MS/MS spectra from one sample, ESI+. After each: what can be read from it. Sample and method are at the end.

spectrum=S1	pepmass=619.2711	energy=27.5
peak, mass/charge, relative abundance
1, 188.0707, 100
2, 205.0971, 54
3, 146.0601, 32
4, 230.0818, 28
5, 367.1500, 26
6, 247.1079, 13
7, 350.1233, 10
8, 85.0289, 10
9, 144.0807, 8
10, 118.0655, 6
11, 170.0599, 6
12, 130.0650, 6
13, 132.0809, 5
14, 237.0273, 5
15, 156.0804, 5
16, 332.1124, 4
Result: Fragments with one fitting formula: 146.0601 C9H8NO+, 144.0807 C10H10N+, 132.0809 C9H10N+, 130.0650 C9H8N+, 118.0655 C8H8N+, 85.0289 C4H5O2+. No formula scored well. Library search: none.

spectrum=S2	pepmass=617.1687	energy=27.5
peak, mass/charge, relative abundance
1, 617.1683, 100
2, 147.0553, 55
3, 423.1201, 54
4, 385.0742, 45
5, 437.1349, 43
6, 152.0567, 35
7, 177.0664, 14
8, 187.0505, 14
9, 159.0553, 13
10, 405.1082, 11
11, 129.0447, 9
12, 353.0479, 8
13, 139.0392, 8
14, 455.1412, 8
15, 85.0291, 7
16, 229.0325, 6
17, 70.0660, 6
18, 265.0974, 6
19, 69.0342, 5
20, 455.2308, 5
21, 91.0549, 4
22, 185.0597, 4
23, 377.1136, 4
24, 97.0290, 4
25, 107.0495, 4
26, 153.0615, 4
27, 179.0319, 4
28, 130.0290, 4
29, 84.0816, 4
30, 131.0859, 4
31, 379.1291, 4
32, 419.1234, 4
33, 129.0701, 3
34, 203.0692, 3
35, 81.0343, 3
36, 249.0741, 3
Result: Fragments with one fitting formula: 159.0553 C9H7N2O+, 147.0553 C8H7N2O+, 139.0392 C7H7O3+, 131.0859 C10H11+, 129.0701 C10H9+, 129.0447 C8H5N2+, 107.0495 C7H7O+, 97.0290 C5H5O2+, 91.0549 C7H7+, 85.0291 C4H5O2+. No formula scored well. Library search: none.

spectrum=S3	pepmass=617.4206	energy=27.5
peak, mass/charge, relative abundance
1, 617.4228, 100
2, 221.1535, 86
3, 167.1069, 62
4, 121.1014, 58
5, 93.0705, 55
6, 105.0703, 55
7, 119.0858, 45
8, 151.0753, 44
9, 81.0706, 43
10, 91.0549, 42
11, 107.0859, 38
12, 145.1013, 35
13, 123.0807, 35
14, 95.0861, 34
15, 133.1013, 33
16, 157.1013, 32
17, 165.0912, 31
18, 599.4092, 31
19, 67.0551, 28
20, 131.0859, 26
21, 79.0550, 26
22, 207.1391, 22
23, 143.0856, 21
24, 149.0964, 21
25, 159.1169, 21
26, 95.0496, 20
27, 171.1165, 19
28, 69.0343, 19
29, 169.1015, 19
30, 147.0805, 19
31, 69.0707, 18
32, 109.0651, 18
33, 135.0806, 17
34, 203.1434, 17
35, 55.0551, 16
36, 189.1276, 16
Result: C40H57O5+; most likely C40H56O5 as [M+H]+. No structure assigned.
Annotated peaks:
- 55.0551 = C4H7+
- 67.0551 = C5H7+
- 69.0343 = C4H5O+
- 69.0707 = C5H9+
- 79.0550 = C6H7+
- 81.0706 = C6H9+
- 91.0549 = C7H7+
- 93.0705 = C7H9+
- 95.0496 = C6H7O+
- 95.0861 = C7H11+
- 105.0703 = C8H9+
- 107.0859 = C8H11+
- 109.0651 = C7H9O+
- 119.0858 = C9H11+
- 121.1014 = C9H13+
- 123.0807 = C8H11O+
- 131.0859 = C10H11+
- 133.1013 = C10H13+
- 135.0806 = C9H11O+
- 143.0856 = C11H11+
- 145.1013 = C11H13+
- 147.0805 = C10H11O+
- 149.0964 = C10H13O+
- 151.0753 = C9H11O2+
- 157.1013 = C12H13+
- 159.1169 = C12H15+
- 165.0912 = C10H13O2+
- 167.1069 = C10H15O2+
- 169.1015 = C13H13+
- 171.1165 = C13H15+
- 189.1276 = C13H17O+
- 203.1434 = C14H19O+
- 207.1391 = C13H19O2+
- 221.1535 = C14H21O2+
- 599.4092 = C40H55O4+ (loss of H2O)
- 617.4228 = C40H57O5+ (precursor)

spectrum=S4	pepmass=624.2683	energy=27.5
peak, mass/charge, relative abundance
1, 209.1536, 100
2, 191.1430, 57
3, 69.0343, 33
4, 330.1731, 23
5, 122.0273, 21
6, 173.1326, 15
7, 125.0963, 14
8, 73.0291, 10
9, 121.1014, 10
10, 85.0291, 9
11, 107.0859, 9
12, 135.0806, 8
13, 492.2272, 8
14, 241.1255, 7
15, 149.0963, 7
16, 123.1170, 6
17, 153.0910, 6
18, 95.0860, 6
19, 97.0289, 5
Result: Fragments with one fitting formula: 173.1326 C13H17+, 149.0963 C10H13O+, 135.0806 C9H11O+, 125.0963 C8H13O+, 123.1170 C9H15+, 121.1014 C9H13+, 107.0859 C8H11+, 97.0289 C5H5O2+, 95.0860 C7H11+, 85.0291 C4H5O2+. No formula scored well. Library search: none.

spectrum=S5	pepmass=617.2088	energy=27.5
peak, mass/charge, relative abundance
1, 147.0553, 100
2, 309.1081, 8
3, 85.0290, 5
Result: Fragments with one fitting formula: 147.0553 C8H7N2O+, 85.0290 C4H5O2+. No formula scored well. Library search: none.

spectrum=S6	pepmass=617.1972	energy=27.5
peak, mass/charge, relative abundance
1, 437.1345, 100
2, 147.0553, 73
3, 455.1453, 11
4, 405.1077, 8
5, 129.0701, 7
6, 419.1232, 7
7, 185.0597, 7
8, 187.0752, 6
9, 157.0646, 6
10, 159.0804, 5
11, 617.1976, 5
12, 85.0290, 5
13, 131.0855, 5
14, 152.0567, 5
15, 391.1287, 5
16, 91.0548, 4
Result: Losses from the precursor: C6H10O5 to 455.1453, C6H12O6 to 437.1345. Fragments with one fitting formula: 159.0804 C11H11O+, 147.0553 C8H7N2O+, 129.0701 C10H9+. No formula scored well. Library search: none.

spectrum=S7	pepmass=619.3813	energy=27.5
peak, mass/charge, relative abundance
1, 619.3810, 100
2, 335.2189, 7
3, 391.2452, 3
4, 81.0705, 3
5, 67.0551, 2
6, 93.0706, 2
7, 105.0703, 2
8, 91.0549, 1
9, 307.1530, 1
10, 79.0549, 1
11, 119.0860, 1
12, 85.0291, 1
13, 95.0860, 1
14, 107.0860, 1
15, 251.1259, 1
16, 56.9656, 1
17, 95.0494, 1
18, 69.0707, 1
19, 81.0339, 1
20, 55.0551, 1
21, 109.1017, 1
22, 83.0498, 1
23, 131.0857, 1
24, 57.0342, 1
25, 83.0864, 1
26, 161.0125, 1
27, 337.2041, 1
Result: C33H56NaO9+; most likely C33H56O9 as [M+Na]+. No structure assigned.
Annotated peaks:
- 55.0551 = C4H7+
- 57.0342 = C3H5O+
- 67.0551 = C5H7+
- 69.0707 = C5H9+
- 79.0549 = C6H7+
- 81.0339 = C5H5O+
- 81.0705 = C6H9+
- 83.0498 = C5H7O+
- 83.0864 = C6H11+
- 85.0291 = C4H5O2+
- 91.0549 = C7H7+
- 93.0706 = C7H9+
- 95.0494 = C6H7O+
- 95.0860 = C7H11+
- 105.0703 = C8H9+
- 107.0860 = C8H11+
- 109.1017 = C8H13+
- 119.0860 = C9H11+
- 131.0857 = C10H11+
- 251.1259 = C12H20NaO4+
- 307.1530 = C15H24NaO5+
- 619.3810 = C33H56NaO9+ (precursor)

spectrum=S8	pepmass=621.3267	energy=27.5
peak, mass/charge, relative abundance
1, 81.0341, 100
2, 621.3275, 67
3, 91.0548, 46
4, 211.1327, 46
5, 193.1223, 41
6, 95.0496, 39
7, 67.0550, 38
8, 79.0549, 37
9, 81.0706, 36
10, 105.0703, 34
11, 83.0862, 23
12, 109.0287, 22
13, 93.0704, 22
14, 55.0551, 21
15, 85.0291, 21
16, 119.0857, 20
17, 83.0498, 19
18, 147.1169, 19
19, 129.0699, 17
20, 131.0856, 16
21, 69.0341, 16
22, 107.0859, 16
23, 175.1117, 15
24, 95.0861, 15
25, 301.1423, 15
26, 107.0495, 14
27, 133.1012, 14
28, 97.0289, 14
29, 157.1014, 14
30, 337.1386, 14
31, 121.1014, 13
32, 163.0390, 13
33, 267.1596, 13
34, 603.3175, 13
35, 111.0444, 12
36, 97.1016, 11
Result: Ion formula probably C33H49O11+.
Annotated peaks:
- 55.0551 = C4H7+
- 67.0550 = C5H7+
- 69.0341 = C4H5O+
- 79.0549 = C6H7+
- 81.0341 = C5H5O+
- 81.0706 = C6H9+
- 83.0498 = C5H7O+
- 83.0862 = C6H11+
- 85.0291 = C4H5O2+
- 91.0548 = C7H7+
- 93.0704 = C7H9+
- 95.0496 = C6H7O+
- 95.0861 = C7H11+
- 97.0289 = C5H5O2+
- 97.1016 = C7H13+
- 105.0703 = C8H9+
- 107.0495 = C7H7O+
- 107.0859 = C8H11+
- 109.0287 = C6H5O2+
- 111.0444 = C6H7O2+
- 119.0857 = C9H11+
- 121.1014 = C9H13+
- 129.0699 = C10H9+
- 131.0856 = C10H11+
- 133.1012 = C10H13+
- 147.1169 = C11H15+
- 157.1014 = C12H13+
- 163.0390 = C9H7O3+
- 175.1117 = C12H15O+
- 193.1223 = C12H17O2+
- 211.1327 = C12H19O3+
- 267.1596 = C15H23O4+
- 603.3175 = C33H47O10+ (loss of H2O)
- 621.3275 = C33H49O11+ (precursor)

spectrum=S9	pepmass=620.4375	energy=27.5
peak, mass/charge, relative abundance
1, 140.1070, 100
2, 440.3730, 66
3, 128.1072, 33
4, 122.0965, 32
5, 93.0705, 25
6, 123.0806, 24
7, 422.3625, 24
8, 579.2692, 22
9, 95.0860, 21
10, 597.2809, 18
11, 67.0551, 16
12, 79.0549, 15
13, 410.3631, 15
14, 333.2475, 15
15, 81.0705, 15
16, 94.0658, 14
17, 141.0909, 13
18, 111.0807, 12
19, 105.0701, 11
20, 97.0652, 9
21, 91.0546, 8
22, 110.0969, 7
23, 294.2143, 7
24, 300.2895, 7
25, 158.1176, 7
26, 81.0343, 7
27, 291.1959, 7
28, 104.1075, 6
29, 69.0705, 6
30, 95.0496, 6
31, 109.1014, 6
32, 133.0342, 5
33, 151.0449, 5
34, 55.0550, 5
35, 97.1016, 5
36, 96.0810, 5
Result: Probably HexCer 26:1;O4, C32H61NO10, as [M+H]+.
Annotated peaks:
- 55.0550 = C4H7+
- 67.0551 = C5H7+
- 69.0705 = C5H9+
- 79.0549 = C6H7+
- 81.0343 = C5H5O+
- 81.0705 = C6H9+
- 91.0546 = C7H7+
- 93.0705 = C7H9+
- 94.0658 = C6H8N+
- 95.0496 = C6H7O+
- 95.0860 = C7H11+
- 96.0810 = C6H10N+
- 97.0652 = C6H9O+
- 97.1016 = C7H13+
- 104.1075 = C5H14NO+
- 105.0701 = C8H9+
- 109.1014 = C8H13+
- 110.0969 = C7H12N+
- 111.0807 = C7H11O+
- 122.0965 = C8H12N+
- 123.0806 = C8H11O+
- 128.1072 = C7H14NO+
- 140.1070 = C8H14NO+
- 141.0909 = C8H13O2+
- 158.1176 = C8H16NO2+
- 291.1959 = C18H27O3+
- 410.3631 = C25H48NO3+

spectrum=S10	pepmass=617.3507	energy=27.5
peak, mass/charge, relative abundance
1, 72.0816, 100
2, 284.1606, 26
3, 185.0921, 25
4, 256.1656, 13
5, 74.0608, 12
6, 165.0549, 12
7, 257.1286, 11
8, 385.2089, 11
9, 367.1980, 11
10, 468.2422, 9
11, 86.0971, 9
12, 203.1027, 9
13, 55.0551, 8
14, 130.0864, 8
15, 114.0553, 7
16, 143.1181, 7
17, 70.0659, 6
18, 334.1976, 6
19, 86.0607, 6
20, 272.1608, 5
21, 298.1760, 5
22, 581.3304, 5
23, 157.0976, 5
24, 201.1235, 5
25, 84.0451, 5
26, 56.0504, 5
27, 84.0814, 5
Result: Fragments with one fitting formula: 157.0976 C7H13N2O2+, 143.1181 C7H15N2O+, 130.0864 C6H12NO2+, 114.0553 C5H8NO2+, 86.0971 C5H12N+, 86.0607 C4H8NO+. No formula scored well. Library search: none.

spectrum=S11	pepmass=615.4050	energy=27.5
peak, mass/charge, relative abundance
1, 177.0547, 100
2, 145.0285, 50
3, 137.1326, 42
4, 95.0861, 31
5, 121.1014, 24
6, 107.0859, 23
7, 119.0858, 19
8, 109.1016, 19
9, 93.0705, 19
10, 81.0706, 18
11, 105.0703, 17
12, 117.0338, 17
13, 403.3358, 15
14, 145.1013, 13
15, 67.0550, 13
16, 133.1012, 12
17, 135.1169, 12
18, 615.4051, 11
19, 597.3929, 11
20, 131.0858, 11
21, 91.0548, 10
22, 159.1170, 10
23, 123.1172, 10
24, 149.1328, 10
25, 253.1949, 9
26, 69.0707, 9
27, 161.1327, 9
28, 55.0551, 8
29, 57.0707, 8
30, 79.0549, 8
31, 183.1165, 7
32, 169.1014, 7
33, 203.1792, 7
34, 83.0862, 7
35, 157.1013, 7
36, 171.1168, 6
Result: Ion formula probably C40H55O5+.
Annotated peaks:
- 55.0551 = C4H7+
- 57.0707 = C4H9+
- 67.0550 = C5H7+
- 69.0707 = C5H9+
- 79.0549 = C6H7+
- 81.0706 = C6H9+
- 83.0862 = C6H11+
- 91.0548 = C7H7+
- 93.0705 = C7H9+
- 95.0861 = C7H11+
- 105.0703 = C8H9+
- 107.0859 = C8H11+
- 109.1016 = C8H13+
- 117.0338 = C8H5O+
- 119.0858 = C9H11+
- 121.1014 = C9H13+
- 123.1172 = C9H15+
- 131.0858 = C10H11+
- 133.1012 = C10H13+
- 135.1169 = C10H15+
- 137.1326 = C10H17+
- 145.0285 = C9H5O2+
- 145.1013 = C11H13+
- 149.1328 = C11H17+
- 157.1013 = C12H13+
- 159.1170 = C12H15+
- 161.1327 = C12H17+
- 169.1014 = C13H13+
- 171.1168 = C13H15+
- 177.0547 = C10H9O3+
- 183.1165 = C14H15+
- 203.1792 = C15H23+
- 253.1949 = C19H25+
- 403.3358 = C30H43+
- 615.4051 = C40H55O5+ (precursor)

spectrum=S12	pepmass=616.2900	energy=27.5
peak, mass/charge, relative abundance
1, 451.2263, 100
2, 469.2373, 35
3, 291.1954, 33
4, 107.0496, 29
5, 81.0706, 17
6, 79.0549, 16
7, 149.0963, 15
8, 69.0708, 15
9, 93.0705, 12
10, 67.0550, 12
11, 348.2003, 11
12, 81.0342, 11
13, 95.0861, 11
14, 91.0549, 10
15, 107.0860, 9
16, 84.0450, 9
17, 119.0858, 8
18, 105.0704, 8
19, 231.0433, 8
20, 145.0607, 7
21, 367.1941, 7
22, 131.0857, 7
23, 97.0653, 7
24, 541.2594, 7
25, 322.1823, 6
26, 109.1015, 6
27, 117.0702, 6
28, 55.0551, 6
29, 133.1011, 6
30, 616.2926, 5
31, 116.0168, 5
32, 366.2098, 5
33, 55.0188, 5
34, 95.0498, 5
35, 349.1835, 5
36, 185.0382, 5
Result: Fragments with one fitting formula: 149.0963 C10H13O+, 145.0607 C5H9N2O3+, 133.1011 C10H13+, 131.0857 C10H11+, 119.0858 C9H11+, 117.0702 C9H9+, 109.1015 C8H13+, 107.0860 C8H11+, 107.0496 C7H7O+, 105.0704 C8H9+, 97.0653 C6H9O+, 95.0861 C7H11+, 93.0705 C7H9+, 91.0549 C7H7+, 84.0450 C4H6NO+. No formula scored well. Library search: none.

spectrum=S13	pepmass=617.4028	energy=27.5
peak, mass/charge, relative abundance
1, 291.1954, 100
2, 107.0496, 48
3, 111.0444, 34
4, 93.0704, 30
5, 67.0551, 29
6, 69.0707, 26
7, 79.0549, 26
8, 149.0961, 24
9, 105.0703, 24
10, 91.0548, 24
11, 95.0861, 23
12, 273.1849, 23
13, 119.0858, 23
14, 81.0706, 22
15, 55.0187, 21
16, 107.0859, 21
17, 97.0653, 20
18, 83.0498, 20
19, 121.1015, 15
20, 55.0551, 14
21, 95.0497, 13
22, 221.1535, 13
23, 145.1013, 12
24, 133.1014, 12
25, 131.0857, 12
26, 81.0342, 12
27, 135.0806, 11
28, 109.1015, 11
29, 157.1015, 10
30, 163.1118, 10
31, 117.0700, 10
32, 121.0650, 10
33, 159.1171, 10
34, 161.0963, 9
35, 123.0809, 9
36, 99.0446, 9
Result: Ion formula probably C36H57O8+.
Annotated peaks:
- 55.0187 = C3H3O+
- 55.0551 = C4H7+
- 67.0551 = C5H7+
- 69.0707 = C5H9+
- 79.0549 = C6H7+
- 81.0342 = C5H5O+
- 81.0706 = C6H9+
- 83.0498 = C5H7O+
- 91.0548 = C7H7+
- 93.0704 = C7H9+
- 95.0497 = C6H7O+
- 95.0861 = C7H11+
- 97.0653 = C6H9O+
- 99.0446 = C5H7O2+
- 105.0703 = C8H9+
- 107.0496 = C7H7O+
- 107.0859 = C8H11+
- 109.1015 = C8H13+
- 111.0444 = C6H7O2+
- 117.0700 = C9H9+
- 119.0858 = C9H11+
- 121.0650 = C8H9O+
- 121.1015 = C9H13+
- 123.0809 = C8H11O+
- 131.0857 = C10H11+
- 133.1014 = C10H13+
- 135.0806 = C9H11O+
- 145.1013 = C11H13+
- 149.0961 = C10H13O+
- 157.1015 = C12H13+
- 159.1171 = C12H15+
- 161.0963 = C11H13O+
- 163.1118 = C11H15O+
- 221.1535 = C14H21O2+
- 273.1849 = C18H25O2+
- 291.1954 = C18H27O3+

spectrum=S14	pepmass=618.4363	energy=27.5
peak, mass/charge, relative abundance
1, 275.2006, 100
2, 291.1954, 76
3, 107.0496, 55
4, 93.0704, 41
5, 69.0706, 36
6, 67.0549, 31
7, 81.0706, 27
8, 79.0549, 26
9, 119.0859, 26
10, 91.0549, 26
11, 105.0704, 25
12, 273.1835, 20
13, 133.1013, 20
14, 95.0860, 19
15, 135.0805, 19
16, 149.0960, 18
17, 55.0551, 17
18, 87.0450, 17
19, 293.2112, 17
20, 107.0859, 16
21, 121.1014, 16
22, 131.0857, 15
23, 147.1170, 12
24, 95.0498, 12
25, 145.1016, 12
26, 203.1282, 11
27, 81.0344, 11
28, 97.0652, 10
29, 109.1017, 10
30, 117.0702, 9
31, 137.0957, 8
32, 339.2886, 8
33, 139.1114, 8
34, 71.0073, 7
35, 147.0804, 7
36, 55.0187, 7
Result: C36H60NO7+; most likely C36H56O7 as [M+NH4]+. No structure assigned.
Annotated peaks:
- 55.0187 = C3H3O+
- 55.0551 = C4H7+
- 67.0549 = C5H7+
- 69.0706 = C5H9+
- 79.0549 = C6H7+
- 81.0344 = C5H5O+
- 81.0706 = C6H9+
- 87.0450 = C4H7O2+
- 91.0549 = C7H7+
- 93.0704 = C7H9+
- 95.0498 = C6H7O+
- 95.0860 = C7H11+
- 97.0652 = C6H9O+
- 105.0704 = C8H9+
- 107.0496 = C7H7O+
- 107.0859 = C8H11+
- 109.1017 = C8H13+
- 117.0702 = C9H9+
- 119.0859 = C9H11+
- 121.1014 = C9H13+
- 131.0857 = C10H11+
- 133.1013 = C10H13+
- 135.0805 = C9H11O+
- 137.0957 = C9H13O+
- 139.1114 = C9H15O+
- 145.1016 = C11H13+
- 147.0804 = C10H11O+
- 147.1170 = C11H15+
- 149.0960 = C10H13O+
- 203.1282 = C10H19O4+
- 275.2006 = C18H27O2+
- 291.1954 = C18H27O3+
- 293.2112 = C18H29O3+

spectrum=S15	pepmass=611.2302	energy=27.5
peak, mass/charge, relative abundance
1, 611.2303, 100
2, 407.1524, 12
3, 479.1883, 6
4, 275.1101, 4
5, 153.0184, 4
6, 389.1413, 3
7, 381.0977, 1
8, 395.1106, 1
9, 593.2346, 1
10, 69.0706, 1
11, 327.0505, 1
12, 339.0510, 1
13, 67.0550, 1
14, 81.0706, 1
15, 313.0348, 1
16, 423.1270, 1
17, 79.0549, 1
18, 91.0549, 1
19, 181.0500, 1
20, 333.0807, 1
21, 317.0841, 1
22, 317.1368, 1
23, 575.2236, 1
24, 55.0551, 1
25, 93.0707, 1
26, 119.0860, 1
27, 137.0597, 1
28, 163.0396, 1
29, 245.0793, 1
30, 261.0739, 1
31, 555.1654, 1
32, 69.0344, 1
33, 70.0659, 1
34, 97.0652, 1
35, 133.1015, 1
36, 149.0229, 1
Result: Ion formula probably C27H40NaO14+.
Annotated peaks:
- 55.0551 = C4H7+
- 67.0550 = C5H7+
- 69.0344 = C4H5O+
- 69.0706 = C5H9+
- 79.0549 = C6H7+
- 81.0706 = C6H9+
- 91.0549 = C7H7+
- 93.0707 = C7H9+
- 97.0652 = C6H9O+
- 119.0860 = C9H11+
- 133.1015 = C10H13+
- 137.0597 = C8H9O2+
- 149.0229 = C8H5O3+
- 153.0184 = C7H5O4+
- 163.0396 = C9H7O3+
- 181.0500 = C9H9O4+
- 245.0793 = C12H14NaO4+
- 261.0739 = C12H14NaO5+
- 275.1101 = C10H20NaO7+
- 313.0348 = C16H9O7+
- 317.0841 = C11H18NaO9+
- 317.1368 = C16H22NaO5+
- 327.0505 = C17H11O7+
- 333.0807 = C11H18NaO10+
- 407.1524 = C15H28NaO11+
- 423.1270 = C18H24NaO10+
- 611.2303 = C27H40NaO14+ (precursor)

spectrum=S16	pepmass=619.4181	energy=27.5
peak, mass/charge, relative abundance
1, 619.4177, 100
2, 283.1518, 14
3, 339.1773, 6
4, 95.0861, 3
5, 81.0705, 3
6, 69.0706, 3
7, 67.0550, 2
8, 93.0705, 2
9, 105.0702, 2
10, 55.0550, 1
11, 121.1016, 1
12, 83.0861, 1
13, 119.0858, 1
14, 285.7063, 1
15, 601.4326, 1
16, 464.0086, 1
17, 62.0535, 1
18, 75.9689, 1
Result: C34H60NaO8+; most likely C34H60O8 as [M+Na]+. No structure assigned.
Annotated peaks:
- 55.0550 = C4H7+
- 67.0550 = C5H7+
- 69.0706 = C5H9+
- 81.0705 = C6H9+
- 83.0861 = C6H11+
- 93.0705 = C7H9+
- 95.0861 = C7H11+
- 105.0702 = C8H9+
- 119.0858 = C9H11+
- 121.1016 = C9H13+
- 283.1518 = C13H24NaO5+
- 619.4177 = C34H60NaO8+ (precursor)

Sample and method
Study organism: Hydrangea macrophylla
Acquired on: Q Exactive
Data set: Reference metabolome of Hydrangea macrophylla, several tissues, redundant spectra removed
